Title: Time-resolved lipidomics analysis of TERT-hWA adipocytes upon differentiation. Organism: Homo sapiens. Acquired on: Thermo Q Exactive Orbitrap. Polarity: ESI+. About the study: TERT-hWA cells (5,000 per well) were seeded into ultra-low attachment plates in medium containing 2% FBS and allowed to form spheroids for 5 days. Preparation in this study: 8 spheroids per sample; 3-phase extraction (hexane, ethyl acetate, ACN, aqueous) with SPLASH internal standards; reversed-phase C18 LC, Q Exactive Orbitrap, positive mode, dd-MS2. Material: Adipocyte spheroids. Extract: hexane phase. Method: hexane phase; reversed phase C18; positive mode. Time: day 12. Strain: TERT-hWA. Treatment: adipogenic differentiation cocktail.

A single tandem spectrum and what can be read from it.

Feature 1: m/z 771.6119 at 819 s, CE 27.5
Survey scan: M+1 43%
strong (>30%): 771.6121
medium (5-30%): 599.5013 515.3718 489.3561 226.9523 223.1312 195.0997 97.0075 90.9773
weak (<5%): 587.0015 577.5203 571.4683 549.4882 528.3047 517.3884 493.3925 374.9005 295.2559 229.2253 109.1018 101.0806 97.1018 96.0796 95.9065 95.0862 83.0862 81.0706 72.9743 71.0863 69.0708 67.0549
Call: Ion formula probably C46H84NaO7+.
Peak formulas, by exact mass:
67.0549 = C5H7+
69.0708 = C5H9+
71.0863 = C5H11+
81.0706 = C6H9+
83.0862 = C6H11+
95.0862 = C7H11+
97.1018 = C7H13+
109.1018 = C8H13+
195.0997 = C9H16NaO3+
223.1312 = C11H20NaO3+
489.3561 = C28H50NaO5+
493.3925 = C30H53O5+
515.3718 = C30H52NaO5+
517.3884 = C30H54NaO5+
771.6121 = C46H84NaO7+ precursor
